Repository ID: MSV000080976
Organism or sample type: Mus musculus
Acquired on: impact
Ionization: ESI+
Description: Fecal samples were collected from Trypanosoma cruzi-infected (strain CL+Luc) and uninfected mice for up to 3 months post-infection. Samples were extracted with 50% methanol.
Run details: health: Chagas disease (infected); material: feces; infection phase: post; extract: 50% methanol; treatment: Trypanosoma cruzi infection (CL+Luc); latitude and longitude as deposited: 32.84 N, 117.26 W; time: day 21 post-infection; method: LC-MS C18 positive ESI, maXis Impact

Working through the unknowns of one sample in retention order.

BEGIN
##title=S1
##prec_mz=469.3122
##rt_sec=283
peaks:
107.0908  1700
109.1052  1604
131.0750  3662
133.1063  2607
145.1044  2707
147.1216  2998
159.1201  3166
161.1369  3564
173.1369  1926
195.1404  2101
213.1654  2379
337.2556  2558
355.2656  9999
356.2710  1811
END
Candidate ion formulas, none certain: C25H45N2O4S+, score 0.14. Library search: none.

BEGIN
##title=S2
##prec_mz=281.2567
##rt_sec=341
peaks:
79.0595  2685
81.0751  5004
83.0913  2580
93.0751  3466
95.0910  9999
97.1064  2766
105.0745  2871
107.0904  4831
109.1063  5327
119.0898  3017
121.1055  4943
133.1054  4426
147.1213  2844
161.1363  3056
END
No confident formula. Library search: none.

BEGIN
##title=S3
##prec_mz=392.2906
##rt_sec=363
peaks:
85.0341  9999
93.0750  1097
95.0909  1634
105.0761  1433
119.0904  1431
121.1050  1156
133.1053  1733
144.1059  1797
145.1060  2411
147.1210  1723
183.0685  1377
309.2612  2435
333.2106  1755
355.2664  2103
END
Ion formula probably C24H39O4+. The selected precursor is its M+1 isotope peak.

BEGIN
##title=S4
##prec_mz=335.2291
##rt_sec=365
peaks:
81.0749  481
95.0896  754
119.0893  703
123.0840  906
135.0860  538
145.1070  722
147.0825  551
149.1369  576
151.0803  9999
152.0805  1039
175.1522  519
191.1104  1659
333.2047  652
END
Candidate ion formulas, none certain: C17H35O4S+, score 0.22. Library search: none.

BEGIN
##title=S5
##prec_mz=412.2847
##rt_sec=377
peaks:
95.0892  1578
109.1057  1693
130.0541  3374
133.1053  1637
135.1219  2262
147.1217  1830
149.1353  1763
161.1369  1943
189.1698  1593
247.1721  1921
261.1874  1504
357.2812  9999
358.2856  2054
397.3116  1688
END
Ion formula probably C26H38NO3+. The call may need more than this one scan. Some main peaks are unassigned, so the spectrum may be mixed.

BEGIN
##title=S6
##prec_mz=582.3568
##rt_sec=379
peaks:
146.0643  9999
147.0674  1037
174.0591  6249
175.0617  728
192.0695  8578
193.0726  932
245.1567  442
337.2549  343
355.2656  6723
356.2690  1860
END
Ion formula probably C30H50N3O6S+. The selected precursor is its M+2 isotope peak.

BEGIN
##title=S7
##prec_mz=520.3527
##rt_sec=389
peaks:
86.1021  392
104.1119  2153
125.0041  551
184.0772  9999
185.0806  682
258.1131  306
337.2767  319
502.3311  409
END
Candidate ion formulas, none certain: C30H51NO4P+, score 0.53. If right, neutral C30H50NO4P, [M+H]+. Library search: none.

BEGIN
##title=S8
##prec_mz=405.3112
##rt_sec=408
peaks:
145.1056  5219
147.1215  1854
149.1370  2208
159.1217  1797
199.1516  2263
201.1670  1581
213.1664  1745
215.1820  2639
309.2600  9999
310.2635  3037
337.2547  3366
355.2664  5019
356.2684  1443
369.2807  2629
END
Ion formula probably C27H42NaO+. This ion alone may not settle the call. Some main peaks are unassigned, so the spectrum may be mixed.

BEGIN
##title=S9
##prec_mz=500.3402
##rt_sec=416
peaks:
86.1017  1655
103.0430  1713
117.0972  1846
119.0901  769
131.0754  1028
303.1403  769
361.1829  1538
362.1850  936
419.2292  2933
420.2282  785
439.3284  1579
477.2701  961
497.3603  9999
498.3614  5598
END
No confident formula. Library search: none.

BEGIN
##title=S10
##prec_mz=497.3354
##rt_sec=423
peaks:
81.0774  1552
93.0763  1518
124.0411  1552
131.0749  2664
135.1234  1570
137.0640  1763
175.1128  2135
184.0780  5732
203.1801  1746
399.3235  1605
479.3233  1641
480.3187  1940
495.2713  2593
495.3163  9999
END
Losses from the precursor: H2O to 479.3233. Fragments with one fitting formula: 124.0411 C6H6NO2+. Candidate ion formulas, none certain: C25H45N4O6+, score 0.27. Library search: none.

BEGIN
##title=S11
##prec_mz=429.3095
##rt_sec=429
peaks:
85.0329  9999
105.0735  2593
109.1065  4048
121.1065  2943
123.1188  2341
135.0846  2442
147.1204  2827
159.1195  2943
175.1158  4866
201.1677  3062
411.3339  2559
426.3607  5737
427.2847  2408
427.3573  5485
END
Fragments with one fitting formula: 123.1188 C9H15+. No confident formula. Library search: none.

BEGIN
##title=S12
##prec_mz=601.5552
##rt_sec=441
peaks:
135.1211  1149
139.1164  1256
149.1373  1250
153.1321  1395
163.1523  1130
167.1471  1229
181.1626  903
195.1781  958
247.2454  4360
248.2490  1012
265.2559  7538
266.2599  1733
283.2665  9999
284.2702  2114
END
Candidate ion formulas, none certain: C40H73O3+, score 0.26. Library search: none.

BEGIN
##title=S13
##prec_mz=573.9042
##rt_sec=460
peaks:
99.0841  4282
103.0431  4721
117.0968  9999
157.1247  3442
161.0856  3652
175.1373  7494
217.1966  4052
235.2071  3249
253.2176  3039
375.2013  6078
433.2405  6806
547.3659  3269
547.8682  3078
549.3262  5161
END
Fragments with one fitting formula: 157.1247 C9H17O2+. No confident formula. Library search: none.

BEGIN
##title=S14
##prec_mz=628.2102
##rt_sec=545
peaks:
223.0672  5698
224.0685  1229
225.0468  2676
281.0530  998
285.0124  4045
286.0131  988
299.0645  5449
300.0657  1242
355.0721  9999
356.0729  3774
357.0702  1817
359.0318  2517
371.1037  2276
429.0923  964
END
Reads as siloxane background ion. This scan alone may not settle the call.

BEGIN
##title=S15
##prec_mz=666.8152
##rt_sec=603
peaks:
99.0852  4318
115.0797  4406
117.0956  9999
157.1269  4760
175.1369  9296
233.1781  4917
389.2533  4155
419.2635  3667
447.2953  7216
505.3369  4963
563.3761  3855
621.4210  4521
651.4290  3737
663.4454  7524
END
Reads as inorganic or metal-containing ion. This scan alone may not settle the call.

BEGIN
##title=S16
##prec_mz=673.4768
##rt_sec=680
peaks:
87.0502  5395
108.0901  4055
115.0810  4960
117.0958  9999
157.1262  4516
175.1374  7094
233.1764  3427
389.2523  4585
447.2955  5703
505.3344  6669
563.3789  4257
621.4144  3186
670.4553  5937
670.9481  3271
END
Ion formula probably C40H65O8+. The call may need more than this one scan. Some main peaks are unassigned, so the spectrum may be mixed.

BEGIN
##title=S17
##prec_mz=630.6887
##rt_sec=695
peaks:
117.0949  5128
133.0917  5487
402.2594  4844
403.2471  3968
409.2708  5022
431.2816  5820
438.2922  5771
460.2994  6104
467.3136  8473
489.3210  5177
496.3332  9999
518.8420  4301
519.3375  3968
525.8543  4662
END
Reads as inorganic or metal-containing ion. This scan alone may not settle the call.

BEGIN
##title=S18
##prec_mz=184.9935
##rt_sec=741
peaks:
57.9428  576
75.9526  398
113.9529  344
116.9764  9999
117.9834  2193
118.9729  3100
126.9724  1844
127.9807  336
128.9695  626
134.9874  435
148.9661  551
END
Reads as inorganic or metal-containing ion.

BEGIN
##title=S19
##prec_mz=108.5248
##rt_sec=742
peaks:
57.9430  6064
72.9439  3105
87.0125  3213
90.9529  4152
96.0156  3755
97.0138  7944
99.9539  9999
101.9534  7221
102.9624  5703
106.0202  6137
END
Reads as inorganic or metal-containing ion.

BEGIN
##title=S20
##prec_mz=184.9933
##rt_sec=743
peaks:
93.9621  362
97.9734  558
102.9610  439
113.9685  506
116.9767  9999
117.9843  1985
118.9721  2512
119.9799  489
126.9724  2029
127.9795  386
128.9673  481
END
Reads as inorganic or metal-containing ion.

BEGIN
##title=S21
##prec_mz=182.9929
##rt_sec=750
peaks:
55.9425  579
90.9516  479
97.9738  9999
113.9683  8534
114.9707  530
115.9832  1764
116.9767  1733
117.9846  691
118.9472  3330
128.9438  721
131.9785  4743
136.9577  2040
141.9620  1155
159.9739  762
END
Reads as inorganic or metal-containing ion.
